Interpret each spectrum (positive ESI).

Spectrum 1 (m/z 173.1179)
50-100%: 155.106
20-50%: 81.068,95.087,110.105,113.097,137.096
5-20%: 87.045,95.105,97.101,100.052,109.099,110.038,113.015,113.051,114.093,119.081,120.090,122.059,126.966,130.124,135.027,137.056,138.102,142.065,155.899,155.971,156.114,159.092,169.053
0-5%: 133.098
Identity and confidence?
Likely formula C9H16O3 ([M+H]+, ion C9H17O3+). Retention time: 223 s.

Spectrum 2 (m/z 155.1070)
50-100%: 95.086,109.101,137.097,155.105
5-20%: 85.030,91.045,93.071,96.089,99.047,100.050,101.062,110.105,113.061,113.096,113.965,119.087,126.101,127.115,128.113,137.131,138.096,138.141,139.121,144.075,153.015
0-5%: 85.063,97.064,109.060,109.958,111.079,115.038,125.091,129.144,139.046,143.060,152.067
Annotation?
Composition C9H15O2+; not identified further. A better scan would help confirm this. Confidence 0.98. Retention time: 222 s.
Peak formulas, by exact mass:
155.105 = C9H15O2+ precursor
137.097 = C9H13O+
113.096 = C7H13O+
109.101 = C8H13+
97.064 = C6H9O+
95.086 = C7H11+
93.071 = C7H9+

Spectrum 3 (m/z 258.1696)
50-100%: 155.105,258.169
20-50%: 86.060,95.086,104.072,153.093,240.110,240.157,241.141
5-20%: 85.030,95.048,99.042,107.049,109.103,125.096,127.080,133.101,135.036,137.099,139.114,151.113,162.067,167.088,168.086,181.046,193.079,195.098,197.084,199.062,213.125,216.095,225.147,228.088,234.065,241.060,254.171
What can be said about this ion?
Ion formula probably C13H24NO4+. A better scan would help confirm this. Retention time: 223 s.

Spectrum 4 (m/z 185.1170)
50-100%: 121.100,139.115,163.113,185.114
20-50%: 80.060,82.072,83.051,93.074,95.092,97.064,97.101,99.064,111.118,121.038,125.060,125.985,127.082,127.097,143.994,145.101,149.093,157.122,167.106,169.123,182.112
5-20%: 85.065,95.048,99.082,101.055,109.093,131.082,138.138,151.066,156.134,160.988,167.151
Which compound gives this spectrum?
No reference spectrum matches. No formula scored well. Precursor loses H2O to 167.106, CO to 157.122, CH2O2 + H2O to 121.100. Fragments with one fitting formula: 169.123 C10H17O2+, 125.060 C7H9O2+, 97.101 C7H13+. Retention time: 224 s.

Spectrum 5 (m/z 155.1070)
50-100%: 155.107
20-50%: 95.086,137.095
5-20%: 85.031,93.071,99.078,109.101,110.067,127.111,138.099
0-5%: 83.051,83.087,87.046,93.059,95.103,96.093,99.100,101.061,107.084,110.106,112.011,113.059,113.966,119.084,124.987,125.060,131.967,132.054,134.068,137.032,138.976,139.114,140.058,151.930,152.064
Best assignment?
Likely formula C9H14O2 ([M+H]+, ion C9H15O2+). A better scan would help confirm this. Confidence 0.86. Retention time: 224 s.
Peak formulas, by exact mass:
155.107 = C9H15O2+ precursor
137.095 = C9H13O+
127.111 = C8H15O+
125.060 = C7H9O2+
113.059 = C6H9O2+
109.101 = C8H13+
101.061 = C5H9O2+
95.086 = C7H11+
Candidates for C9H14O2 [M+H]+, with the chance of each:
5-pent-1-enyloxolan-2-one, CCCC=CC1CCC(=O)O1, p=0.13
5-(3-methylbut-1-enyl)oxolan-2-one, CC(C)C=CC1CCC(=O)O1, p=0.04
not listed, p=0.83

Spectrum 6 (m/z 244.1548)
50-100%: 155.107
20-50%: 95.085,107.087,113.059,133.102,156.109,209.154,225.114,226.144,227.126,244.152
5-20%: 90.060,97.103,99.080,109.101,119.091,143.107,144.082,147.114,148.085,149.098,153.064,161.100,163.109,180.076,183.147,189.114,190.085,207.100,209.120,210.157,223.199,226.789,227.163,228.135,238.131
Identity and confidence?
Composition C12H22NO4+; not identified further. Retention time: 223 s.

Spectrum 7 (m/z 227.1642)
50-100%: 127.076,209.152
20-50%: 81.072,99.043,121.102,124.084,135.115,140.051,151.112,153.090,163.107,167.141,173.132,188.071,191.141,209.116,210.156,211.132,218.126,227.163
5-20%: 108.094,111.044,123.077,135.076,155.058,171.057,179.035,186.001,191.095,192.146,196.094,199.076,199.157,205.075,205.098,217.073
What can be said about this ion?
Composition C13H23O3+; not identified further. Retention time: 221 s.

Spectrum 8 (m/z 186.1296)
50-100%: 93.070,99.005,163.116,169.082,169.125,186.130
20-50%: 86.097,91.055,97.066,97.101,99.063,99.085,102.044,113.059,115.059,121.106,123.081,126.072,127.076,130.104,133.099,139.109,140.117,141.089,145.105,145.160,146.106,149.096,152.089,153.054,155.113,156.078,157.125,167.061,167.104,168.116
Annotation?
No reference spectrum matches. No formula scored well. Fragments with one fitting formula: 97.101 C7H13+, 91.055 C7H7+, 86.097 C5H12N+. Possible markers: 91.055 (benzyl or tropylium), 86.097 (leucine or isoleucine immonium). Retention time: 222 s.

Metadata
Sample origin: Homo sapiens
Mass spectrometer: maXis
Material: skin of right hand
Data set: Amazon urbanization skin and environmental samples
